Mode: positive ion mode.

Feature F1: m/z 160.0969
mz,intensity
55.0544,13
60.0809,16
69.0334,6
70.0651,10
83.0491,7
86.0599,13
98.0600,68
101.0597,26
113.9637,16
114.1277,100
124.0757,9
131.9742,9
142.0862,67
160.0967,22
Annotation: Ion C7H14NO3+, likely [M+H]+ of C7H13NO3; structure open. Confidence 0.95. Observed at 1.1 min.
Candidates for C7H13NO3 [M+H]+, with the chance of each: 0.12 1-(2,3-dihydroxypropyl)pyrrolidin-2-one, O=C1CCCN1CC(O)CO (in silico); 0.88 none of these
Assigned peaks: 55.0544 C4H7+; 60.0809 C3H10N+; 69.0334 C4H5O+ loss of C3H9NO2; 70.0651 C4H8N+ loss of C3H6O3; 83.0491 C5H7O+ loss of C2H7NO2; 86.0599 C4H8NO+ loss of C3H6O2; 98.0600 C5H8NO+ loss of C2H6O2; 101.0597 C5H9O2+ loss of C2H5NO; 124.0757 C7H10NO+ loss of 2 H2O; 142.0862 C7H12NO2+ loss of H2O; 160.0967 precursor

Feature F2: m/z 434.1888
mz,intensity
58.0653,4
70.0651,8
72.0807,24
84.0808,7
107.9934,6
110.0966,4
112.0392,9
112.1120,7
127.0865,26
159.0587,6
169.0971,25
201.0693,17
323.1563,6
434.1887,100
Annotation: Ion C17H32N5O4S2+, likely [M+H]+ of C17H31N5O4S2; structure open. Class: Carboxylic acids and derivatives. Confidence 0.86. Observed at 1.2 min.
Assigned peaks: 58.0653 C3H8N+; 70.0651 C4H8N+; 72.0807 C4H10N+; 84.0808 C5H10N+; 107.9934 C2H6NS2+; 110.0966 C7H12N+; 112.0392 C5H6NO2+; 112.1120 C7H14N+; 127.0865 C6H11N2O+; 159.0587 C6H11N2OS+; 169.0971 C8H13N2O2+; 323.1563 C12H27N4O2S2+; 434.1887 precursor

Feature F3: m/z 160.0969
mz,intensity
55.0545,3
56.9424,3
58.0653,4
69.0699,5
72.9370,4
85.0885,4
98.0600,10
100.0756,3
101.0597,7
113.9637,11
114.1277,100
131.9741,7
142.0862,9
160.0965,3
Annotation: The ion is C7H14NO3+. Much of the strong signal is not assigned to this ion. Observed at 1.2 min.

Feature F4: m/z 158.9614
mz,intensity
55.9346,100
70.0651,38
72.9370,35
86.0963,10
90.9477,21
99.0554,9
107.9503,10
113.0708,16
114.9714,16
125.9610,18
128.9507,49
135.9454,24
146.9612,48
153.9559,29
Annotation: Likely inorganic or metal-containing ion. Confidence 0.80. Observed at 1.2 min.

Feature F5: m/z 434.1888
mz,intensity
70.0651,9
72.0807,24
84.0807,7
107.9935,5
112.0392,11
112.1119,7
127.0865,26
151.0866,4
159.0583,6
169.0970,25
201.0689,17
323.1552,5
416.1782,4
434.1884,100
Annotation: Ion C17H32N5O4S2+, likely [M+H]+ of C17H31N5O4S2; structure open. Class: Carboxylic acids and derivatives. Confidence 0.85. Observed at 1.2 min.
Assigned peaks: 70.0651 C4H8N+; 72.0807 C4H10N+; 84.0807 C5H10N+; 107.9935 C2H6NS2+; 112.0392 C5H6NO2+; 112.1119 C7H14N+; 127.0865 C6H11N2O+; 151.0866 C8H11N2O+; 159.0583 C6H11N2OS+; 169.0970 C8H13N2O2+; 416.1782 C17H30N5O3S2+ loss of H2O; 434.1884 precursor

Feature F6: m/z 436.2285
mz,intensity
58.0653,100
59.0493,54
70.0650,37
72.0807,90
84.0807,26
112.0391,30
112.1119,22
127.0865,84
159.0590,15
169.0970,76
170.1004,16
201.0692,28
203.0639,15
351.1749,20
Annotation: Fragments with one fitting formula: 169.0970 C8H13N2O2+, 127.0865 C6H11N2O+, 112.1119 C7H14N+, 112.0391 C5H6NO2+, 84.0807 C5H10N+, 72.0807 C4H10N+, 70.0650 C4H8N+, 59.0493 C3H7O+, 58.0653 C3H8N+. No formula scored well. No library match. Observed at 1.3 min.

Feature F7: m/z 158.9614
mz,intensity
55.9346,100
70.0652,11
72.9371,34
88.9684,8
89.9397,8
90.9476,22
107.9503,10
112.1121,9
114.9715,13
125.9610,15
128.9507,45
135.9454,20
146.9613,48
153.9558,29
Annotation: Likely inorganic or metal-containing ion. Confidence 0.80. Observed at 1.3 min.

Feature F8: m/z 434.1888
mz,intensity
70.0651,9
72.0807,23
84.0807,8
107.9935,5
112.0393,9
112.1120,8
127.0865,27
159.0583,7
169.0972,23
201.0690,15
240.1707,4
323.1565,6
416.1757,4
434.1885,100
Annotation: Ion C17H32N5O4S2+, likely [M+H]+ of C17H31N5O4S2; structure open. Class: Carboxylic acids and derivatives. Confidence 0.85. Observed at 1.3 min.
Assigned peaks: 70.0651 C4H8N+; 72.0807 C4H10N+; 84.0807 C5H10N+; 107.9935 C2H6NS2+; 112.0393 C5H6NO2+; 112.1120 C7H14N+; 127.0865 C6H11N2O+; 159.0583 C6H11N2OS+; 169.0972 C8H13N2O2+; 240.1707 C12H22N3O2+; 323.1565 C12H27N4O2S2+; 434.1885 precursor

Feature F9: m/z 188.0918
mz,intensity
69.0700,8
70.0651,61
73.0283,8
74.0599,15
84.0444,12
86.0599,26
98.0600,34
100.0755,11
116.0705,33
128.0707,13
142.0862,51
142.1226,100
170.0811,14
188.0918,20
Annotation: The ion is C8H14NO4+. Class: Carboxylic acids and derivatives. Confidence 1.00. Observed at 1.3 min.
Assigned peaks: 69.0700 C5H9+; 70.0651 C4H8N+; 73.0283 C3H5O2+; 74.0599 C3H8NO+; 84.0444 C4H6NO+; 86.0599 C4H8NO+; 98.0600 C5H8NO+ loss of C3H6O3; 100.0755 C5H10NO+ loss of C3H4O3; 116.0705 C5H10NO2+ loss of C3H4O2; 128.0707 C6H10NO2+ loss of C2H4O2; 142.0862 C7H12NO2+ loss of CH2O2; 170.0811 C8H12NO3+ loss of H2O; 188.0918 precursor

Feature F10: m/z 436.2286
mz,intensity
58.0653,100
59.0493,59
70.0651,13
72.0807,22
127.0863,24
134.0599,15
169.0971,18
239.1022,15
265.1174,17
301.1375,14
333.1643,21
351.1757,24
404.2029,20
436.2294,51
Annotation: Precursor loses CH4O to 404.2029. Fragments with one fitting formula: 169.0971 C8H13N2O2+, 127.0863 C6H11N2O+, 72.0807 C4H10N+, 70.0651 C4H8N+, 59.0493 C3H7O+, 58.0653 C3H8N+. Ranked ion formulas (unconfirmed): C18H34N3O9+ (95% of fragment height). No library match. Observed at 1.3 min.

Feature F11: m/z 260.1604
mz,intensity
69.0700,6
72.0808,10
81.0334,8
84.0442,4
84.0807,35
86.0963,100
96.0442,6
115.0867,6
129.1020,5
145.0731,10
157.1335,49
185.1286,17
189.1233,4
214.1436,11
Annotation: Ion C11H22N3O4+, likely [M+H]+ of C11H21N3O4; structure open. Confidence 0.75. Observed at 1.3 min.
Candidates for C11H21N3O4 [M+H]+, with the chance of each: 0.14 Ala-Leu-Gly, CC(C)CC(NC(=O)C(C)N)C(=O)NCC(=O)O; 0.07 Ile-Ala-Gly, CCC(C)C(N)C(=O)NC(C)C(=O)NCC(=O)O; 0.06 Ala-Ile-Gly, CCC(C)C(NC(=O)C(C)N)C(=O)NCC(=O)O; 0.03 CCC(C)C(NC(=O)CNC)C(=O)NCC(=O)O (in silico); 0.70 none of these
Assigned peaks: 69.0700 C5H9+; 72.0808 C4H10N+; 81.0334 C5H5O+; 84.0442 C4H6NO+; 84.0807 C5H10N+; 86.0963 C5H12N+; 96.0442 C5H6NO+; 115.0867 C5H11N2O+; 129.1020 C6H13N2O+; 157.1335 C8H17N2O+; 185.1286 C9H17N2O2+ loss of C2H5NO2; 189.1233 C8H17N2O3+ loss of C3H5NO

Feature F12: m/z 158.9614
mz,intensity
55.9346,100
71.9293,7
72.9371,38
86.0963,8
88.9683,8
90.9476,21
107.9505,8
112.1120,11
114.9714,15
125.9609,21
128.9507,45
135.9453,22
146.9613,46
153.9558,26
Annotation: Likely inorganic or metal-containing ion. Confidence 0.80. Observed at 1.3 min.

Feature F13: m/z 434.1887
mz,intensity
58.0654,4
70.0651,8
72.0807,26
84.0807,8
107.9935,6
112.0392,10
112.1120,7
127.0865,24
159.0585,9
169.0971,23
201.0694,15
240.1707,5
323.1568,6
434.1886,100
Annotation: Ion C17H32N5O4S2+, likely [M+H]+ of C17H31N5O4S2; structure open. Class: Carboxylic acids and derivatives. Confidence 0.85. Observed at 1.4 min.
Assigned peaks: 58.0654 C3H8N+; 70.0651 C4H8N+; 72.0807 C4H10N+; 84.0807 C5H10N+; 107.9935 C2H6NS2+; 112.0392 C5H6NO2+; 112.1120 C7H14N+; 127.0865 C6H11N2O+; 159.0585 C6H11N2OS+; 169.0971 C8H13N2O2+; 240.1707 C12H22N3O2+; 323.1568 C12H27N4O2S2+; 434.1886 precursor

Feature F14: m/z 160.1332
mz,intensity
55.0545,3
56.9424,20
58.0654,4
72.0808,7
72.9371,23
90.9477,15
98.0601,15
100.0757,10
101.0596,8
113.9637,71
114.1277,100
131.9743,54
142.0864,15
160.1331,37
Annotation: The ion is C8H18NO2+. Much of the strong signal is not assigned to this ion. Observed at 1.4 min.

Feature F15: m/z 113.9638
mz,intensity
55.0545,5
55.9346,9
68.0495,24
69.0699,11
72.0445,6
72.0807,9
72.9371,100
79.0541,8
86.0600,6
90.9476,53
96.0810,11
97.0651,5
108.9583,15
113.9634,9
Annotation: Likely iron adduct ion: FeC2H4NO+. Confidence 0.97. Observed at 1.4 min.

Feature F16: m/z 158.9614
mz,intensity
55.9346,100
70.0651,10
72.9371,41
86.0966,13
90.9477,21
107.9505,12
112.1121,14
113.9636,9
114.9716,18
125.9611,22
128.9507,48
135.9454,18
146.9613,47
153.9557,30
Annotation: Likely inorganic or metal-containing ion. Confidence 0.80. Observed at 1.4 min.

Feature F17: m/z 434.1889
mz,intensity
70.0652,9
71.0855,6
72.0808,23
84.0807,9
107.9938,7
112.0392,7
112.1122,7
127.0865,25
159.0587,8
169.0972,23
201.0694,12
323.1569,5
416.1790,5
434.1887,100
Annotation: Tentative composition C17H32N5O4S2+. Confidence 0.64. Observed at 1.4 min.
Assigned peaks: 70.0652 C4H8N+; 71.0855 C5H11+; 72.0808 C4H10N+; 84.0807 C5H10N+; 107.9938 C2H6NS2+; 112.0392 C5H6NO2+; 112.1122 C7H14N+; 127.0865 C6H11N2O+; 159.0587 C6H11N2OS+; 169.0972 C8H13N2O2+; 323.1569 C12H27N4O2S2+; 416.1790 C17H30N5O3S2+ loss of H2O; 434.1887 precursor

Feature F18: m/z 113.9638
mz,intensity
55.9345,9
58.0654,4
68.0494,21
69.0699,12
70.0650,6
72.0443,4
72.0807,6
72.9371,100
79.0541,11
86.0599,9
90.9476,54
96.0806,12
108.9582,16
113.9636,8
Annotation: Likely iron adduct ion: FeC2H4NO+. Confidence 0.97. Observed at 1.4 min.

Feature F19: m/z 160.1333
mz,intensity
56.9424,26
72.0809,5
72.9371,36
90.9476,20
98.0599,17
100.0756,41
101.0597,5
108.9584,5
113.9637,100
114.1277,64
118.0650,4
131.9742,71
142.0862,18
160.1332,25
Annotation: The ion is C8H18NO2+. Much of the strong signal is not assigned to this ion. Observed at 1.4 min.

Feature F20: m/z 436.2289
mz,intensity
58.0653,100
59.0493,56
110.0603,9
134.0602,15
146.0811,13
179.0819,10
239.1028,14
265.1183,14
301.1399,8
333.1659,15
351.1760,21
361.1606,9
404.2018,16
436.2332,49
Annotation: Precursor loses CH4O to 404.2018. Fragments with one fitting formula: 146.0811 C6H12NO3+, 110.0603 C6H8NO+, 59.0493 C3H7O+, 58.0653 C3H8N+. Ranked ion formulas (unconfirmed): C18H34N3O9+ (95% of fragment height). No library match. Observed at 1.5 min.

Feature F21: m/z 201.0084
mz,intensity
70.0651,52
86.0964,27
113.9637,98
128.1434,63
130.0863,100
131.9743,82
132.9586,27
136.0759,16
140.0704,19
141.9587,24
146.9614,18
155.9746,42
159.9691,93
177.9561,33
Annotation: Likely inorganic or metal-containing ion. Confidence 0.80. Observed at 1.5 min.

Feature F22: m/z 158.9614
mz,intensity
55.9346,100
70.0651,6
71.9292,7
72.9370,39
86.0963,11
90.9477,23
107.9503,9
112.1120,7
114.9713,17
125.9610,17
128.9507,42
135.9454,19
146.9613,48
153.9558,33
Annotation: Likely inorganic or metal-containing ion. Confidence 0.80. Observed at 1.5 min.

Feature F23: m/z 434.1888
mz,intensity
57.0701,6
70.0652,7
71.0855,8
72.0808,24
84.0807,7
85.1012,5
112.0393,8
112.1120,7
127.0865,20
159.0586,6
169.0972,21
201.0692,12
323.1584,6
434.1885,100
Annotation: Tentative composition C17H32N5O4S2+. Confidence 0.64. Observed at 1.5 min.
Assigned peaks: 57.0701 C4H9+; 70.0652 C4H8N+; 71.0855 C5H11+; 72.0808 C4H10N+; 84.0807 C5H10N+; 85.1012 C6H13+; 112.0393 C5H6NO2+; 112.1120 C7H14N+; 127.0865 C6H11N2O+; 159.0586 C6H11N2OS+; 169.0972 C8H13N2O2+; 434.1885 precursor

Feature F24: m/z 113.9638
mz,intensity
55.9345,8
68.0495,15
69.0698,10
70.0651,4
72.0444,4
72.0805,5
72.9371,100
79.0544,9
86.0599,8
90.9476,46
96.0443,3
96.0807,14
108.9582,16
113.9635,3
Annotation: Likely iron adduct ion: FeC2H4NO+. Confidence 0.97. Observed at 1.5 min.

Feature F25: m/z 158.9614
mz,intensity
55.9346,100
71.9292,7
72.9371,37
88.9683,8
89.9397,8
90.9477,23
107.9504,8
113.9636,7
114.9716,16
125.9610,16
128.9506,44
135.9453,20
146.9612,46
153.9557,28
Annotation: Likely inorganic or metal-containing ion. Confidence 0.80. Observed at 1.5 min.

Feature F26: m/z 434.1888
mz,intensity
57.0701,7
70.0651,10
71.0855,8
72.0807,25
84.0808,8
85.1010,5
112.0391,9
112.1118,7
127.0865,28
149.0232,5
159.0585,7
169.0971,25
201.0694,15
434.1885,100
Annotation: Tentative composition C17H32N5O4S2+. Confidence 0.64. Observed at 1.6 min.
Assigned peaks: 57.0701 C4H9+; 70.0651 C4H8N+; 71.0855 C5H11+; 72.0807 C4H10N+; 84.0808 C5H10N+; 85.1010 C6H13+; 112.0391 C5H6NO2+; 112.1118 C7H14N+; 127.0865 C6H11N2O+; 149.0232 C8H5O3+; 159.0585 C6H11N2OS+; 169.0971 C8H13N2O2+; 434.1885 precursor

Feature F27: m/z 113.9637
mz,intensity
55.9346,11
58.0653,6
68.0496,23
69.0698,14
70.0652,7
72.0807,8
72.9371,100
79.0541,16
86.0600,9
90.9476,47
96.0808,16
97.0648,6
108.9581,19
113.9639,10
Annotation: Likely iron adduct ion: FeC2H4NO+. Confidence 0.97. Observed at 1.6 min.

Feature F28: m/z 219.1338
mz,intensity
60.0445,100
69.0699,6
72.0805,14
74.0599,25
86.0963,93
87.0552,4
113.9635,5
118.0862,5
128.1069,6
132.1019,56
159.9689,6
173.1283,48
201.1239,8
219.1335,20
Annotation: Ion C9H19N2O4+, likely [M+H]+ of C9H18N2O4; structure open. Class: Carboxylic acids and derivatives. Confidence 0.98. Observed at 1.6 min.
Candidates for C9H18N2O4 [M+H]+, with the chance of each: 0.30 Serylleucine, CC(C)CC(NC(=O)C(N)CO)C(=O)O; 0.13 Ser-Ile, CCC(C)C(NC(=O)C(N)CO)C(=O)O; 0.57 none of these
Assigned peaks: 60.0445 C2H6NO+; 69.0699 C5H9+; 72.0805 C4H10N+; 74.0599 C3H8NO+; 86.0963 C5H12N+; 87.0552 C3H7N2O+; 118.0862 C5H12NO2+; 128.1069 C7H14NO+ loss of C2H5NO3; 132.1019 C6H14NO2+ loss of C3H5NO2; 173.1283 C8H17N2O2+ loss of CH2O2; 201.1239 C9H17N2O3+ loss of H2O; 219.1335 precursor

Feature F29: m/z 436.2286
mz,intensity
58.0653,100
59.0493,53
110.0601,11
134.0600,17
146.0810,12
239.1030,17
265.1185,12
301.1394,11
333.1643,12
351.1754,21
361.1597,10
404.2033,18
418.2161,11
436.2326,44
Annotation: Precursor loses CH4O to 404.2033. Fragments with one fitting formula: 146.0810 C6H12NO3+, 110.0601 C6H8NO+, 59.0493 C3H7O+, 58.0653 C3H8N+. Ranked ion formulas (unconfirmed): C18H34N3O9+ (87% of fragment height). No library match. Observed at 1.6 min.

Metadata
Sample origin: Mus musculus
MS platform: Q Exactive
Study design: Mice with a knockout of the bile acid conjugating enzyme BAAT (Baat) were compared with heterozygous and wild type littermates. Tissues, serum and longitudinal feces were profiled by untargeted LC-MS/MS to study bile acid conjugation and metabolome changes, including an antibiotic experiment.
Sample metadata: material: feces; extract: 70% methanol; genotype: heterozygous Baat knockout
Project: BAAT knockout mouse metabolome
